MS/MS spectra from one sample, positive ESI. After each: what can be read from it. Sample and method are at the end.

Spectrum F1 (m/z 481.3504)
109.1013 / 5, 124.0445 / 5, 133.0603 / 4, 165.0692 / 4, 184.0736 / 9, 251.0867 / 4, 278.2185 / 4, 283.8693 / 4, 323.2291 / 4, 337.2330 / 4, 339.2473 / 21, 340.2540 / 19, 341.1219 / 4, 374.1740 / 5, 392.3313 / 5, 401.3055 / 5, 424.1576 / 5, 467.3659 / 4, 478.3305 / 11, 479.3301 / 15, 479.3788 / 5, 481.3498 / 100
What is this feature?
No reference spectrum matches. Formula: undetermined. Small ions: 109.1013 C8H13+. RT = 571 s

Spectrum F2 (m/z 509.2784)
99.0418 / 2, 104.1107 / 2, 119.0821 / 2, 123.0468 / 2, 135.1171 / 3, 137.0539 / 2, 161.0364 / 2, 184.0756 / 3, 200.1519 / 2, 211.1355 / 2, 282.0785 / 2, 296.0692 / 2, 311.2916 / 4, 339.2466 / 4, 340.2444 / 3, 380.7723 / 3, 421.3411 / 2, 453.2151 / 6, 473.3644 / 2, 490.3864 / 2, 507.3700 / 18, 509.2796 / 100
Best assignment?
Tentative composition C29H43NaO4P+. This ion alone may not settle the call. RT = 576 s

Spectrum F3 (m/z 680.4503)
86.0958 / 7 C5H12N+, 95.0835 / 4, 146.9958 / 2, 184.0733 / 100, 185.0781 / 9, 240.0513 / 2, 350.1723 / 2, 478.3143 / 2, 507.7686 / 2, 515.1976 / 2, 553.6198 / 3, 601.1743 / 3, 605.1965 / 2, 663.5530 / 3, 677.4514 / 10, 678.4740 / 2, 680.4428 / 24 precursor
Best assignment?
Likely formula C34H66NO10P ([M+H]+, ion C34H67NO10P+). This scan alone may not settle the call. Estimated probability 0.77. RT = 577 s

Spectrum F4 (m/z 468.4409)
81.0694 / 4 C6H9+, 97.0997 / 5, 109.1000 / 3 C8H13+, 121.1005 / 6 C9H13+, 123.1171 / 5 C9H15+, 135.0762 / 3, 149.1311 / 4 C11H17+, 151.1472 / 4 C11H19+, 175.1503 / 3, 305.2459 / 3, 311.2945 / 27 C20H39O2+, 312.2958 / 7, 328.3223 / 4, 368.3518 / 23 C23H46NO2+, 369.3587 / 10, 387.3279 / 4, 403.3526 / 10, 404.3616 / 3, 413.3479 / 4, 431.3468 / 5, 449.3389 / 3, 468.4413 / 100 precursor
Best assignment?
Tentative composition C29H58NO3+. Estimated probability 0.80. RT = 577 s

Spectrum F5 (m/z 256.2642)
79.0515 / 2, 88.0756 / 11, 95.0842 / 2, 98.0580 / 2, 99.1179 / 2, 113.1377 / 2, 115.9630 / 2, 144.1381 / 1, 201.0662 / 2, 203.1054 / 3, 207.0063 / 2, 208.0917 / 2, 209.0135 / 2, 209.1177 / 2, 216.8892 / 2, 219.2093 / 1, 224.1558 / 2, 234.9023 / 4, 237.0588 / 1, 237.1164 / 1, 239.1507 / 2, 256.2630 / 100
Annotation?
Tentative composition C16H34NO+. This scan alone may not settle the call. RT = 579 s

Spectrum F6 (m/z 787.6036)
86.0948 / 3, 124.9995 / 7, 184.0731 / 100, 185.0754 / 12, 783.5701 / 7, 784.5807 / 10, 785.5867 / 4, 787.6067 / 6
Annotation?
Composition C44H85NO8P+; not identified further. What was isolated is the M+1 isotope of that ion. Estimated probability 0.98. RT = 579 s

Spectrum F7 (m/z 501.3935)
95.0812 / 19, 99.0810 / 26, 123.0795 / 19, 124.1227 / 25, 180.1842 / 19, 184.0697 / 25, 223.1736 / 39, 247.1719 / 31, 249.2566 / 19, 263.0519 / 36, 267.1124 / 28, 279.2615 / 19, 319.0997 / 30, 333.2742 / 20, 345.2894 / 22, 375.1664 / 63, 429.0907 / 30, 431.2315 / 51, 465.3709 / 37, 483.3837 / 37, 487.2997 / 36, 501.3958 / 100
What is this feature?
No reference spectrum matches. Formula: undetermined. Neutral losses: 2 H2O to 465.3709. RT = 580 s

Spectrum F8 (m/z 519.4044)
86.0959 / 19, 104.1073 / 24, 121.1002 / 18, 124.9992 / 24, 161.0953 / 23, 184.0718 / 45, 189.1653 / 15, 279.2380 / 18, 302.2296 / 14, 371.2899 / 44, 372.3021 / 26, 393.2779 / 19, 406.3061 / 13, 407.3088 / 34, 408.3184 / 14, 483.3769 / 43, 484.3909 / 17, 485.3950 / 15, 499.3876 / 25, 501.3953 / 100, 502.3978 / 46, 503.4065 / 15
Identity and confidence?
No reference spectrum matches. Formula: undetermined. Small ions: 121.1002 C9H13+, 86.0959 C5H12N+. RT = 581 s

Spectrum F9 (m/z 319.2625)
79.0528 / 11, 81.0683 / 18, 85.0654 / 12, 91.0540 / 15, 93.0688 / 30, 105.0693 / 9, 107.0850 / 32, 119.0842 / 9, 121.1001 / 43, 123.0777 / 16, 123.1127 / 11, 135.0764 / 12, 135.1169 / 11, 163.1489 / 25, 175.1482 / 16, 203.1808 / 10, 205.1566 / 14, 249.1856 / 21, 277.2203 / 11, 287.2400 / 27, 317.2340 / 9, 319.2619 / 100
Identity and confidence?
Composition C21H35O2+; not identified further. RT = 582 s

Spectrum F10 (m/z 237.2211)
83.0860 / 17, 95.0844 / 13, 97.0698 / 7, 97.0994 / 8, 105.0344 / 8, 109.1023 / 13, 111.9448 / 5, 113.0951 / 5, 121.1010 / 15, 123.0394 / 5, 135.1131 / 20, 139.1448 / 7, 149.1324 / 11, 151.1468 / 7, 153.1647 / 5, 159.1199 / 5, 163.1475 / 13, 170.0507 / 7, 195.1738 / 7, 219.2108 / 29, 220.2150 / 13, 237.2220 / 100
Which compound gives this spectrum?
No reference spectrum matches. Formula: undetermined. Neutral losses: H2O to 219.2108, C3H6 to 195.1738. Small ions: 163.1475 C12H19+, 149.1324 C11H17+, 121.1010 C9H13+. RT = 585 s

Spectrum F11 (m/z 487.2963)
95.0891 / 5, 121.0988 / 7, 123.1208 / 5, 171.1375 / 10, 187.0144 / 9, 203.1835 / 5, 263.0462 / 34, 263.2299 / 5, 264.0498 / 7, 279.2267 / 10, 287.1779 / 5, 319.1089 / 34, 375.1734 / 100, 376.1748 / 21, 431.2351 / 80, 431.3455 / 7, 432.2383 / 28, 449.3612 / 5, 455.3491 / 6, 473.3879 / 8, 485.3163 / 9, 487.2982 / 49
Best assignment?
Tentative composition C29H44O4P+. This scan alone may not settle the call. RT = 586 s

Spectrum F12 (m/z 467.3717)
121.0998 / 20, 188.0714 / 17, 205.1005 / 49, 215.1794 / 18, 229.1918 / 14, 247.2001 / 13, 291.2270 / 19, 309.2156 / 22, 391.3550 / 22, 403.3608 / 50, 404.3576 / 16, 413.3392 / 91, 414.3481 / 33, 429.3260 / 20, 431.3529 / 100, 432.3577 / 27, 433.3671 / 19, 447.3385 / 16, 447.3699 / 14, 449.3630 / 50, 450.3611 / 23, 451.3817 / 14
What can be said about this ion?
Composition C28H51O5+; not identified further. This scan alone may not settle the call. RT = 587 s

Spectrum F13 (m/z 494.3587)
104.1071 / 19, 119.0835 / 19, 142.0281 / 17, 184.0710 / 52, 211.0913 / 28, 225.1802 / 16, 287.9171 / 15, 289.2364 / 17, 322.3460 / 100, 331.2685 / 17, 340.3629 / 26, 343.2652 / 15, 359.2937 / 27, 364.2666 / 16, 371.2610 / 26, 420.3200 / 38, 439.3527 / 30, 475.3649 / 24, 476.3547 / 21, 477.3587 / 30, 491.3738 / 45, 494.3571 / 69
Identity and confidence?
Composition C25H53NO6P+; not identified further. This scan alone may not settle the call. RT = 587 s

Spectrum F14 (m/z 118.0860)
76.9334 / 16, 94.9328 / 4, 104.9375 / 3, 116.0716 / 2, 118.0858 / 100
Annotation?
Tentative composition C5H12NO2+. RT = 588 s

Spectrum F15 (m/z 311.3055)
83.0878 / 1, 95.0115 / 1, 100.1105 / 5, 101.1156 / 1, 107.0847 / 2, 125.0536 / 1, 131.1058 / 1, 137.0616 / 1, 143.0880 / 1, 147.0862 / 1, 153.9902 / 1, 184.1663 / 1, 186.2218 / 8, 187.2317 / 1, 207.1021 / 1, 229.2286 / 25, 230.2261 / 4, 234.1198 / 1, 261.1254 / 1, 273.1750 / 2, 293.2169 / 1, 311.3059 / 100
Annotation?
Tentative composition C19H39N2O+. This scan alone may not settle the call. RT = 590 s

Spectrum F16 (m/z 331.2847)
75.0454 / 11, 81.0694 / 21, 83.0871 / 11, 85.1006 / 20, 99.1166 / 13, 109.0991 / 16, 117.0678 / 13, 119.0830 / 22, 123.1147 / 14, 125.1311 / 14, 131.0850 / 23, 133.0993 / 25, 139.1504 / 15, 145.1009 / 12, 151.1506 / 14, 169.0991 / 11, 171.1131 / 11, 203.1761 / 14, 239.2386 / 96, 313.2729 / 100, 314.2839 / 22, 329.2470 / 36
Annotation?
Tentatively the lipid MG 16:0 (C19H38O4, [M+H]+). RT = 590 s

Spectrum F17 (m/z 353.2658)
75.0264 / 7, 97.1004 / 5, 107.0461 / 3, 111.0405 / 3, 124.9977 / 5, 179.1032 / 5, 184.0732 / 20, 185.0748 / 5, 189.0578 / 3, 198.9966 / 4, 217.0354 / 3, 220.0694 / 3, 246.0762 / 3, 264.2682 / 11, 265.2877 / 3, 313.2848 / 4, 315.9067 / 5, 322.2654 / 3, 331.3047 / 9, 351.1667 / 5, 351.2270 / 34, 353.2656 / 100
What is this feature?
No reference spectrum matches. Formula: undetermined. Small ions: 97.1004 C7H13+. RT = 591 s

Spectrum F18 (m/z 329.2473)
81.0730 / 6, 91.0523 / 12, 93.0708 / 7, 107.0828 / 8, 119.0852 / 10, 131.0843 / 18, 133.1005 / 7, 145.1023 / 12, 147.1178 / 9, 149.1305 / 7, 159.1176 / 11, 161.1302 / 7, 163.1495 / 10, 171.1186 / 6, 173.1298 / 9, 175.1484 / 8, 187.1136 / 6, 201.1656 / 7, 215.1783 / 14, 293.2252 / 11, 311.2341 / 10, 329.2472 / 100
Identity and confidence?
Composition C22H33O2+; not identified further. RT = 593 s

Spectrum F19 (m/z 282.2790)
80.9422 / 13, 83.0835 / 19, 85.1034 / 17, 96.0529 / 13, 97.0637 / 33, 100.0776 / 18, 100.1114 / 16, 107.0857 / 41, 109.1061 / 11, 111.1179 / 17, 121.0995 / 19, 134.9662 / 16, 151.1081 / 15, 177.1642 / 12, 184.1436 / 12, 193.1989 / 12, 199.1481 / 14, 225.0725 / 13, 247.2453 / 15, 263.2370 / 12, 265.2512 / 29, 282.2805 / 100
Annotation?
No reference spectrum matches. Formula: undetermined. Neutral losses: NH3 to 265.2512. Small ions: 100.1114 C6H14N+. RT = 594 s

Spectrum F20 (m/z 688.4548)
86.0955 / 3, 124.9999 / 9 C2H6O4P+, 166.0623 / 3, 184.0724 / 100, 185.0759 / 8, 186.0771 / 2, 383.2413 / 3, 632.8373 / 2, 688.4553 / 24 precursor
Which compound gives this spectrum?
Likely the lipid PS O-30:3 (C36H66NO9P, [M+H]+). Estimated probability 0.78. RT = 595 s

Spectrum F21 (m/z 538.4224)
86.0956 / 14 C5H12N+, 104.1065 / 67 C5H14NO+, 119.0838 / 4, 124.9988 / 10 C2H6O4P+, 149.1326 / 4 C11H17+, 166.0686 / 4, 181.0822 / 4, 184.0727 / 39, 185.0780 / 4, 193.0806 / 3, 282.2785 / 4 C18H36NO+, 307.2660 / 3, 382.2726 / 4, 389.3471 / 4, 403.3597 / 4, 407.2750 / 4, 431.0534 / 4, 519.4066 / 8, 535.4078 / 9, 536.2946 / 4, 536.4092 / 28, 538.4235 / 100 precursor
Best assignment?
Tentatively the lipid LPC O-20:0 (C28H60NO6P, [M+H]+). Estimated probability 0.58. RT = 596 s

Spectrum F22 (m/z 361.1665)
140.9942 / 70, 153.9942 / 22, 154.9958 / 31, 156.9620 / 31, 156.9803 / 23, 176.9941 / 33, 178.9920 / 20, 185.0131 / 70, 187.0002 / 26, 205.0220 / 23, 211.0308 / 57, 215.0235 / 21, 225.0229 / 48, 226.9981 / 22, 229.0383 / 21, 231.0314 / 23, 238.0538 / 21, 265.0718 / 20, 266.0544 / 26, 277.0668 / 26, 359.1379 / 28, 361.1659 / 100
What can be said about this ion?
Tentatively CC(C)(C)n1cc(C(=O)O)c(=O)c2cc(F)c(N3CC4CC3CN4)nc21 (C18H21FN4O3, [M+H]+). Much of the strong signal is not assigned to this ion. RT = 597 s

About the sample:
Organism: Homo sapiens
Instrument: maXis 4G
Preparation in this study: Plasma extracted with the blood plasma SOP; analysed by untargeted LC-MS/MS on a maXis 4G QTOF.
Material: blood plasma
Clinical group: healthy
Dataset: Nobel twin study blood plasma
MassIVE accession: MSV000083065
